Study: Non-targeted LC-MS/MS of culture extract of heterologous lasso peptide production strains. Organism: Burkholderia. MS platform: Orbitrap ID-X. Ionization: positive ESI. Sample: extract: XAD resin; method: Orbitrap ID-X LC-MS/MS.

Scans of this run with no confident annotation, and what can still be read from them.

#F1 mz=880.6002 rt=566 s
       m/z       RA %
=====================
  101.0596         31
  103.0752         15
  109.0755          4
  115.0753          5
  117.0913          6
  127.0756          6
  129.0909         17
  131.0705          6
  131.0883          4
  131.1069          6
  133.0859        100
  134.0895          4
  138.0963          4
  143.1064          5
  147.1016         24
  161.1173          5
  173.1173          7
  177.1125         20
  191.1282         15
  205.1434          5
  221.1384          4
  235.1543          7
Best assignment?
Small ions: 173.1173 C9H17O3+, 147.1016 C7H15O3+, 131.1069 C7H15O2+, 131.0705 C6H11O3+, 129.0909 C7H13O2+, 127.0756 C7H11O2+, 117.0913 C6H13O2+, 103.0752 C5H11O2+, 101.0596 C5H9O2+. No formula scored well. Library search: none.

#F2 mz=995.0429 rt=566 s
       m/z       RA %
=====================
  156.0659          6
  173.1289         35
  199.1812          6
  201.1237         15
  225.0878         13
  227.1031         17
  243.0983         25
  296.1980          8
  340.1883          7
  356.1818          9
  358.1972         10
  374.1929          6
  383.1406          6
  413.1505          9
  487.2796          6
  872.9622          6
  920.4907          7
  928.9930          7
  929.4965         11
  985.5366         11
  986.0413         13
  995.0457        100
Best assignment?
Small ions: 173.1289 C8H17N2O2+, 156.0659 C7H10NO3+. No formula scored well. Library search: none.

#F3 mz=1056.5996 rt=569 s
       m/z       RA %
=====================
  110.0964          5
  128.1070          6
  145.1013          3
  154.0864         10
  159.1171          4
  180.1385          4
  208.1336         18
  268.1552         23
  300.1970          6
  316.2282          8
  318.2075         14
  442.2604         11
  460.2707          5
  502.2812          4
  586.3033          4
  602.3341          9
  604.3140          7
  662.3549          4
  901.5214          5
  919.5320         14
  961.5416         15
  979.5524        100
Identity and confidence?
Small ions: 154.0864 C8H12NO2+, 128.1070 C7H14NO+. No formula scored well. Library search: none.

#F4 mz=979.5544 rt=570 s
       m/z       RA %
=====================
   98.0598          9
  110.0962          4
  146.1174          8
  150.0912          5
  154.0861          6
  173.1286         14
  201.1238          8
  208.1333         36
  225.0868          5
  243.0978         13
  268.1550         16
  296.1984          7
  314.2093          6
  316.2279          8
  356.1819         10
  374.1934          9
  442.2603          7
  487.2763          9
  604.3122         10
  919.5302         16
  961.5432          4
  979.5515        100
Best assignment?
Losses from the precursor: H2O to 961.5432, C2H4O2 to 919.5302. Small ions: 173.1286 C8H17N2O2+, 154.0861 C8H12NO2+, 150.0912 C9H12NO+, 146.1174 C7H16NO2+, 110.0962 C7H12N+, 98.0598 C5H8NO+. No formula scored well. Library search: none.

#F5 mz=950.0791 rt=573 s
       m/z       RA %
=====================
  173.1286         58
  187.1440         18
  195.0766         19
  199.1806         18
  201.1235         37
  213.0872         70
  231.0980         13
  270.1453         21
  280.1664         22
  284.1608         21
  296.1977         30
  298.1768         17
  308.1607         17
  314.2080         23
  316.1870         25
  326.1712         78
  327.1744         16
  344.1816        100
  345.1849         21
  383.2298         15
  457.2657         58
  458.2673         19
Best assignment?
Small ions: 173.1286 C8H17N2O2+. No formula scored well. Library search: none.

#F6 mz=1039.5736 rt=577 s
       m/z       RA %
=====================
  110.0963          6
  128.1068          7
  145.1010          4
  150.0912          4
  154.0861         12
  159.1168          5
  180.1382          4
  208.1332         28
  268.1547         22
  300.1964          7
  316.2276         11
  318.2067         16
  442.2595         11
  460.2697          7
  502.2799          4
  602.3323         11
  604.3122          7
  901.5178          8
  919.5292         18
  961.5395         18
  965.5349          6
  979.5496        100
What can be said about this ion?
Losses from the precursor: C2H4O2 to 979.5496. Small ions: 154.0861 C8H12NO2+, 128.1068 C7H14NO+, 110.0963 C7H12N+. No formula scored well. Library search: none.

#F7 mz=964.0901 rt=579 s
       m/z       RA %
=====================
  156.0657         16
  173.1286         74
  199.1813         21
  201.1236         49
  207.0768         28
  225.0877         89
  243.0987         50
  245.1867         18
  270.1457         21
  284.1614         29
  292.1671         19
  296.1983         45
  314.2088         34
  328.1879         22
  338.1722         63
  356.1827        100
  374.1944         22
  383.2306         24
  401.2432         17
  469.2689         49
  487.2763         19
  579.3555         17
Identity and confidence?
Small ions: 173.1286 C8H17N2O2+, 156.0657 C7H10NO3+. No formula scored well. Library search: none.

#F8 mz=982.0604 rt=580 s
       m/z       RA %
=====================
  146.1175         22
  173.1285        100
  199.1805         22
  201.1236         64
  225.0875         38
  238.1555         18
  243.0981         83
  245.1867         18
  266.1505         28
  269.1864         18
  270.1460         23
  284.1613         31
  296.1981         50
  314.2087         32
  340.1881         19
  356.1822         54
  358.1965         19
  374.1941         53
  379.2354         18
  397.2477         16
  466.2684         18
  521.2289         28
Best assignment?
Small ions: 173.1285 C8H17N2O2+, 146.1175 C7H16NO2+. No formula scored well. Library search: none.

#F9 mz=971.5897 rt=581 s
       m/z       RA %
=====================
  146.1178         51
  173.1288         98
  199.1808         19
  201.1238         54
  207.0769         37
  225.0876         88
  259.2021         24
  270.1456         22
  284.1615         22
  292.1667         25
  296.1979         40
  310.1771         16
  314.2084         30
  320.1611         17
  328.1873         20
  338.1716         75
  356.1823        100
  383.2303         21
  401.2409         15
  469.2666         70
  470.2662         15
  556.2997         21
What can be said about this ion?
Small ions: 173.1288 C8H17N2O2+, 146.1178 C7H16NO2+. No formula scored well. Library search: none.

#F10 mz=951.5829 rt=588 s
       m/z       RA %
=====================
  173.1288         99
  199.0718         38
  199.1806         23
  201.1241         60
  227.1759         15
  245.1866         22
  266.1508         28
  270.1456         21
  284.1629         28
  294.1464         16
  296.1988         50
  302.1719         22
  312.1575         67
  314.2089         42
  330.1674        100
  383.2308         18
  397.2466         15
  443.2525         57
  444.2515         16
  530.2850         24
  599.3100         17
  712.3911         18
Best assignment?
Small ions: 173.1288 C8H17N2O2+. No formula scored well. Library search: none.

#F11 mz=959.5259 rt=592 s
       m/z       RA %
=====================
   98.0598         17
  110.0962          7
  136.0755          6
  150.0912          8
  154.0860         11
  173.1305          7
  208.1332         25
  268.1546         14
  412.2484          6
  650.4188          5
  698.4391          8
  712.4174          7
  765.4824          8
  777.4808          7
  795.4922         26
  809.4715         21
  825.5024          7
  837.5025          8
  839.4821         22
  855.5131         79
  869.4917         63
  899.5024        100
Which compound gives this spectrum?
Losses from the precursor: C2H4O2 to 899.5024. Small ions: 150.0912 C9H12NO+, 110.0962 C7H12N+. No formula scored well. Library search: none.

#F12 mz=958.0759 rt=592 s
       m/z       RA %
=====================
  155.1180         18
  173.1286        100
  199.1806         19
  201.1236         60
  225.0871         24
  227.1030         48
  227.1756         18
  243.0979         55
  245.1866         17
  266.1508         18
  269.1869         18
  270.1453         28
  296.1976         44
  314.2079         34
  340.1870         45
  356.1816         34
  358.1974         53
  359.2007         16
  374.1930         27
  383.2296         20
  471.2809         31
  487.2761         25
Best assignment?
Small ions: 173.1286 C8H17N2O2+, 155.1180 C8H15N2O+. No formula scored well. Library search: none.

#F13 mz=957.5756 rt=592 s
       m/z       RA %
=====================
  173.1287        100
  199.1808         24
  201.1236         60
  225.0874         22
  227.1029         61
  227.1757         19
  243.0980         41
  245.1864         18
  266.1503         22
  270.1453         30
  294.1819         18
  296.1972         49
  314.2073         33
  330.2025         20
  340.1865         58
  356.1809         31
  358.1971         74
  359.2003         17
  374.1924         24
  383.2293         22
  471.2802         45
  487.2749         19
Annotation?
Small ions: 173.1287 C8H17N2O2+. No formula scored well. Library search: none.

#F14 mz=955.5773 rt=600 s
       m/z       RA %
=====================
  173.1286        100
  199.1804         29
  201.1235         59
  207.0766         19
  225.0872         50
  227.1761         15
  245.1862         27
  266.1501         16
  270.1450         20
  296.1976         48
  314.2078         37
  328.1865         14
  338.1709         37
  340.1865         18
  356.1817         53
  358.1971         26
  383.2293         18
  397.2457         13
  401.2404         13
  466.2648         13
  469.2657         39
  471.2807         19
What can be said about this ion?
Small ions: 173.1286 C8H17N2O2+. No formula scored well. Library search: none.

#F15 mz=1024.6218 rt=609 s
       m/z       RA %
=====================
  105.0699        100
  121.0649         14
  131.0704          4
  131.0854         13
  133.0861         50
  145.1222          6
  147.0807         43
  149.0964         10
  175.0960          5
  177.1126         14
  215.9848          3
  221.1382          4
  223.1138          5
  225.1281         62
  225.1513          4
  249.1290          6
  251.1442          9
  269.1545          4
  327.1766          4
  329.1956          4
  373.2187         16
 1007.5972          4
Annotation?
Small ions: 149.0964 C10H13O+, 145.1222 C8H17O2+, 131.0854 C10H11+, 121.0649 C8H9O+, 105.0699 C8H9+. No formula scored well. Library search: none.

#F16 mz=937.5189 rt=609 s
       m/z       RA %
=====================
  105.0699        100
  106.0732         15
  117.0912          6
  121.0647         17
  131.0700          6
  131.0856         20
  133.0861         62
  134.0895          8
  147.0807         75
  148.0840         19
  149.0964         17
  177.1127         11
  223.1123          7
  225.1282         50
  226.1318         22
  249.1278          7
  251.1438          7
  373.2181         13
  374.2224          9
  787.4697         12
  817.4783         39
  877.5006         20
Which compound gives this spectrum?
Small ions: 149.0964 C10H13O+, 131.0856 C10H11+, 121.0647 C8H9O+, 117.0912 C6H13O2+, 105.0699 C8H9+. No formula scored well. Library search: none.

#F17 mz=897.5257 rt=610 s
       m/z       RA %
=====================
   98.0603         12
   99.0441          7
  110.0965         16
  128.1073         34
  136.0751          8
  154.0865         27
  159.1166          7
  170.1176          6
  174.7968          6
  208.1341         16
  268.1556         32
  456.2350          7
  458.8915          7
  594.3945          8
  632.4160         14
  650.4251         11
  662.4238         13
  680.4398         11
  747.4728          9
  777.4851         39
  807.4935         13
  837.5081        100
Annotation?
Small ions: 170.1176 C9H16NO2+, 159.1166 C12H15+, 154.0865 C8H12NO2+, 128.1073 C7H14NO+, 110.0965 C7H12N+, 99.0441 C5H7O2+, 98.0603 C5H8NO+. No formula scored well. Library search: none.

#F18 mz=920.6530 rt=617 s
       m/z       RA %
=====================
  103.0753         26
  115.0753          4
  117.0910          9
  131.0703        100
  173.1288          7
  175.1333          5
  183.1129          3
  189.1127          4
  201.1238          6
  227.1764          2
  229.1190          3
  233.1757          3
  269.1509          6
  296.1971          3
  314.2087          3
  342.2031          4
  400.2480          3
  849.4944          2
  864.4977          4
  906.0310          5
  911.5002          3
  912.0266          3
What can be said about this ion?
Best ion formula, uncertain: C45H94NO17+.
Structure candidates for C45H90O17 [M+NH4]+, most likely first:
  CC(O)COC(C)COC(C)COC(C)COC(C)COC(C)COC(C)COC(C)COC(C)COC(C)COC(C)COC(C)COC(C)COC(C)COC(C)C(=O)O (in silico) 0.12
  CC(O)COC(C)COC(C)COC(C)COC(C)COC(C)COC(C)COC(C)COC(C)COC(C)COC(C)COC(C)COC(C)COC(C)COCCC(=O)O 0.05
  something else 0.83
Peaks:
  103.0753 C5H11O2+
  115.0753 C6H11O2+
  117.0910 C6H13O2+
  131.0703 C6H11O3+
  175.1333 C9H19O3+
  189.1127 C9H17O4+

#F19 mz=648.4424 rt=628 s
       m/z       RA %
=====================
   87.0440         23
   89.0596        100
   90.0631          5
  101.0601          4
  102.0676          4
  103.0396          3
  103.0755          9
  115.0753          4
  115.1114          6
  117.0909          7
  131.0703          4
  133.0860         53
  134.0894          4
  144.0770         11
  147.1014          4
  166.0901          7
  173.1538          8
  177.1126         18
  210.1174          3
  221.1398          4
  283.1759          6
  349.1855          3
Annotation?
Small ions: 173.1538 C10H21O2+, 144.0770 C5H10N3O2+, 117.0909 C6H13O2+, 103.0755 C5H11O2+, 89.0596 C4H9O2+, 87.0440 C4H7O2+. Often a marker: 89.0596 (polyethylene glycol unit); isomers are possible. No formula scored well. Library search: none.

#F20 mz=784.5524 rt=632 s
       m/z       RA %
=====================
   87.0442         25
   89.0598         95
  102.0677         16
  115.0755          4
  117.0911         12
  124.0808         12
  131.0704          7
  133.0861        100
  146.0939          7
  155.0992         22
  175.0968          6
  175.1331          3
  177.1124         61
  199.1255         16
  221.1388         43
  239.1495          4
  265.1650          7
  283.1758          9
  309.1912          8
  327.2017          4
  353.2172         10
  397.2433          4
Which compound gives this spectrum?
Small ions: 131.0704 C6H11O3+, 117.0911 C6H13O2+, 89.0598 C4H9O2+, 87.0442 C4H7O2+. Often a marker: 89.0598 (polyethylene glycol unit); isomers are possible. No formula scored well. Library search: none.

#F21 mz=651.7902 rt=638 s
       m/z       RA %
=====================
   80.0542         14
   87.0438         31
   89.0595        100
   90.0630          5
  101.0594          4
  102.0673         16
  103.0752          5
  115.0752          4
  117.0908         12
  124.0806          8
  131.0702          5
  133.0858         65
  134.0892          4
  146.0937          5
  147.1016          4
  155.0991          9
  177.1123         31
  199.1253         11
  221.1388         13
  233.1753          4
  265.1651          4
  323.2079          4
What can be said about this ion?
Small ions: 117.0908 C6H13O2+, 89.0595 C4H9O2+, 87.0438 C4H7O2+. Often a marker: 89.0595 (polyethylene glycol unit); isomers are possible. No formula scored well. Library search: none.

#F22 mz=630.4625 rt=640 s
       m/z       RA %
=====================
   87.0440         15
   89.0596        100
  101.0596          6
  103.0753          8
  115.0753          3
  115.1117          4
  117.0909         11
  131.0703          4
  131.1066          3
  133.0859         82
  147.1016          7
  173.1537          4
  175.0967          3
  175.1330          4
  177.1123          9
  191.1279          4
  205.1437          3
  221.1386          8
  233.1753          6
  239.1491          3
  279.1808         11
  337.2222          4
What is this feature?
Small ions: 147.1016 C7H15O3+, 117.0909 C6H13O2+, 103.0753 C5H11O2+, 101.0596 C5H9O2+, 89.0596 C4H9O2+, 87.0440 C4H7O2+. Often a marker: 89.0596 (polyethylene glycol unit); isomers are possible. No formula scored well. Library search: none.
